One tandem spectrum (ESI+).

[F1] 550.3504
strong (>30%): 114.092 [C6H12NO+]
medium (5-30%): 339.289 [C21H39O3+]
weak (<5%): 132.103 [C6H14NO2+] 191.810 303.319 313.279
Which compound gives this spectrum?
[M+H]+ of C27H52NO8P; a weak lead is CCCCCCCCC=CCCCCCCCC(=O)OCC(O)COP(=O)(O)OCCNC(=O)CCC or something close to it. Class: Glycerophospholipids. Estimated probability 0.70. Elutes at 342 s.
Ranked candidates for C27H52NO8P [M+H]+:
  CCCCCCCCC=CCCCCCCCC(=O)OCC(O)COP(=O)(O)OCCNC(=O)CCC 70%
  something else 30%

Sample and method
Listed for the study as a whole: Botrytis cinerea, Bacillus subtilis
Mass spectrometer: Q Exactive HF
Method: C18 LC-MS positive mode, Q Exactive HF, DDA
Project: Botrytis-Bacillus - Interaction
